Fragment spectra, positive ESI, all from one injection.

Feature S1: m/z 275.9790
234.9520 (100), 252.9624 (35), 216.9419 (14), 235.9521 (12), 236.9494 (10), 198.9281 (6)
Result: Likely inorganic or metal-containing ion. Estimated probability 0.80. Eluted at 3.9 min.

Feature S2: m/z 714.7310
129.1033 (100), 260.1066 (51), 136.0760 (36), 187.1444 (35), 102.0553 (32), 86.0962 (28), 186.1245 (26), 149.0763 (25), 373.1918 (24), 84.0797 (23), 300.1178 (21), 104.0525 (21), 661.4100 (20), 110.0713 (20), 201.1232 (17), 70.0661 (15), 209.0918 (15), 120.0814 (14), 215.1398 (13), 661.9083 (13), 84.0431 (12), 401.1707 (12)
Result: Formula: undetermined. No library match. Eluted at 4.0 min.

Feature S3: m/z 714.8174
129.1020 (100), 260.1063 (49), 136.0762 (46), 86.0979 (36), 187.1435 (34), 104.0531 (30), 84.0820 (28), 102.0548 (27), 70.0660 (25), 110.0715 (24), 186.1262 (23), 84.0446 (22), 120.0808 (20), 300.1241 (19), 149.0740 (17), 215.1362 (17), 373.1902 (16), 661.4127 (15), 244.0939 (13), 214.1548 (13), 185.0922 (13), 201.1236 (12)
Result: Formula: undetermined. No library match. Eluted at 4.0 min.

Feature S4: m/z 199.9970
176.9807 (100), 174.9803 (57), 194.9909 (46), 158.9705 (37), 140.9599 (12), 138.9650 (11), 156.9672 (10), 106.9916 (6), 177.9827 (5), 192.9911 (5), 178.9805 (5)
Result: Likely inorganic or metal-containing ion. Estimated probability 0.80. Eluted at 4.0 min.

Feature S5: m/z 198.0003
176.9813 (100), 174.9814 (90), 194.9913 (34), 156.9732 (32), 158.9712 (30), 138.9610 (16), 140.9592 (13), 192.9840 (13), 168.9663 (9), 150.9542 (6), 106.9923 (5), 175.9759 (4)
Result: Likely inorganic or metal-containing ion. Estimated probability 0.80. Eluted at 4.0 min.

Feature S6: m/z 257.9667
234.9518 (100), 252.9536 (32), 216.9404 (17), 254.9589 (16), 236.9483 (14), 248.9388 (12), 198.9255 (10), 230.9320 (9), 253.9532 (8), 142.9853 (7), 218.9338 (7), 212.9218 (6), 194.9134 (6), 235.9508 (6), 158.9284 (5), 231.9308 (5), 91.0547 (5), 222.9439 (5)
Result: Likely inorganic or metal-containing ion. Estimated probability 0.80. Eluted at 4.2 min.

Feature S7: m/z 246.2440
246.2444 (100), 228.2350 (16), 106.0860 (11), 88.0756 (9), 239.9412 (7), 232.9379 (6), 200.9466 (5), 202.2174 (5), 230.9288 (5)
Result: The ion is C14H32NO2+. Eluted at 4.5 min.

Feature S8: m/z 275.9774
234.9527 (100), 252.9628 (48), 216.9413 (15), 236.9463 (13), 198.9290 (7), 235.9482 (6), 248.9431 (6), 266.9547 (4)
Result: Likely inorganic or metal-containing ion. Estimated probability 0.80. Eluted at 4.5 min.

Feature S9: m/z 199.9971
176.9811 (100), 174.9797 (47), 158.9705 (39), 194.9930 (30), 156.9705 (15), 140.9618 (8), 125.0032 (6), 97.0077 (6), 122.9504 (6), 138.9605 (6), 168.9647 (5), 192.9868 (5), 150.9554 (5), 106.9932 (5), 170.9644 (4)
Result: Likely inorganic or metal-containing ion. Estimated probability 0.80. Eluted at 4.5 min.

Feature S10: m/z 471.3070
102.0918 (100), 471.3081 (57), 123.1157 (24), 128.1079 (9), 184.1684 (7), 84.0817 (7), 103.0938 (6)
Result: Ion C24H43N2O7+, likely [M+H]+ of C24H42N2O7; structure open. Estimated probability 0.80. Eluted at 4.6 min.
Peak assignments: 471.3081 = C24H43N2O7+ precursor; 128.1079 = C7H14NO+; 102.0918 = C5H12NO+; 84.0817 = C5H10N+

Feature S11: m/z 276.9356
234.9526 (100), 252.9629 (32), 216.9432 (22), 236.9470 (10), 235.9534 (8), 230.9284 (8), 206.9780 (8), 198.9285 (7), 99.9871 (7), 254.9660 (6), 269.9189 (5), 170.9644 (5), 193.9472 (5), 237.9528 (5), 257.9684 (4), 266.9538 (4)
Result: Likely inorganic or metal-containing ion. Estimated probability 0.80. Eluted at 4.7 min.

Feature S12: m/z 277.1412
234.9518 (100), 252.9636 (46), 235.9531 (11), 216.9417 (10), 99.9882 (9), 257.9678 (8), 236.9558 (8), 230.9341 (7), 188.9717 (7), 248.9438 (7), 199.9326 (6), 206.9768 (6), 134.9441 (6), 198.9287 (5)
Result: Likely inorganic or metal-containing ion. Estimated probability 0.80. Eluted at 5.0 min.

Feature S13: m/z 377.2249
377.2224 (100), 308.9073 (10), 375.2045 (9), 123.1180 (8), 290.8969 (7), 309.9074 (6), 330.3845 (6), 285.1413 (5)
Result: Ion formula probably C24H29N2O2+. This scan alone may not settle the call. Eluted at 5.0 min.

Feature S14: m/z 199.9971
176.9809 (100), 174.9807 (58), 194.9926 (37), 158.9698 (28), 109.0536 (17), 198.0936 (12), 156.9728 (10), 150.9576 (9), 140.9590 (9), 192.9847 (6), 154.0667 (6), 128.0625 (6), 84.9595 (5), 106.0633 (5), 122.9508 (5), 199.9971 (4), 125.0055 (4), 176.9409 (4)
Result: Likely inorganic or metal-containing ion. Estimated probability 0.80. Eluted at 5.0 min.

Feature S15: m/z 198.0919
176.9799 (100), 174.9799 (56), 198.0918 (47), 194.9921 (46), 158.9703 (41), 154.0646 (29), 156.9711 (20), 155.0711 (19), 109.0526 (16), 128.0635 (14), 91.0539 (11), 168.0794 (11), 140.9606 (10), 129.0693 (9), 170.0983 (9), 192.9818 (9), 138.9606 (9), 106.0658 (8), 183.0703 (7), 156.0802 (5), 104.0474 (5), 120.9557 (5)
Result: The ion is C13H12NO+. This scan alone may not settle the call. Some main peaks are unassigned, so the spectrum may be mixed. Eluted at 5.1 min.

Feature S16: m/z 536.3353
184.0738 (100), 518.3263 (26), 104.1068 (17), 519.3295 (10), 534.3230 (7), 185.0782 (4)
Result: Ion C26H51NO8P+, likely [M+H]+ of C26H50NO8P; structure open. Class: Glycerophospholipids. Estimated probability 0.79. Eluted at 5.2 min.
Peak assignments: 518.3263 = C26H49NO7P+; 184.0738 = C5H15NO4P+; 104.1068 = C5H14NO+

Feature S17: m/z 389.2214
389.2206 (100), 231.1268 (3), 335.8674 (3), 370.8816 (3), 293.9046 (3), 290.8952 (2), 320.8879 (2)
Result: Ion formula probably C21H25N8+. This scan alone may not settle the call. Eluted at 5.4 min.

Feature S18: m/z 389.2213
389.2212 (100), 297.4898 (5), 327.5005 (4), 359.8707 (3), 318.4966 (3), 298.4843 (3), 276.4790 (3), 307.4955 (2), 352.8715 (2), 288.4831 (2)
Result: Ion formula probably C23H30N2NaO2+. This scan alone may not settle the call. Eluted at 5.4 min.

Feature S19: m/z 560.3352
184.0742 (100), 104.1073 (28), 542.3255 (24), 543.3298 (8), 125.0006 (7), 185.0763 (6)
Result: Ion C28H51NO8P+, likely [M+H]+ of C28H50NO8P; structure open. Class: Glycerophospholipids. Estimated probability 0.99. Eluted at 5.4 min.
Peak assignments: 542.3255 = C28H49NO7P+; 184.0742 = C5H15NO4P+; 125.0006 = C2H6O4P+; 104.1073 = C5H14NO+

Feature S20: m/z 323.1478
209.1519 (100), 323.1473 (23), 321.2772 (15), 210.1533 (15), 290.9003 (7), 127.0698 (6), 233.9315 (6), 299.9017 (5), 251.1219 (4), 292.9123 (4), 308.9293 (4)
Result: Ion formula probably C15H24NaO6+. This scan alone may not settle the call. Estimated probability 0.88. Eluted at 5.4 min.
Peak assignments: 323.1473 = C15H24NaO6+ precursor; 209.1519 = C11H22NaO2+

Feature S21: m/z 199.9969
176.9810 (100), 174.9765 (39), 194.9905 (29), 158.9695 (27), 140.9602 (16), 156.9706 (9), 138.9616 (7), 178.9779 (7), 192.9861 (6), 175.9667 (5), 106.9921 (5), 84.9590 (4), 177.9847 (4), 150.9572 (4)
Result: Likely inorganic or metal-containing ion. This scan alone may not settle the call. Estimated probability 0.56. Eluted at 5.6 min.

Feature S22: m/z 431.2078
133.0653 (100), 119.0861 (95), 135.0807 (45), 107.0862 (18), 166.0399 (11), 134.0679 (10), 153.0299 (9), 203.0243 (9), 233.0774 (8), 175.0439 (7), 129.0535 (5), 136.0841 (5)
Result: Ion C24H31O7+, likely [M+H]+ of C24H30O7; structure open. Estimated probability 0.84. Eluted at 5.7 min.
Peak assignments: 135.0807 = C9H11O+; 133.0653 = C9H9O+; 119.0861 = C9H11+; 107.0862 = C8H11+

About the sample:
Species: Mus musculus
Mass spectrometer: impact
Preparation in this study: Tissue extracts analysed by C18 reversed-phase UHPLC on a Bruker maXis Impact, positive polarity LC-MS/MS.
Method: C18 RP-UHPLC positive maXis Impact
Material: uterus
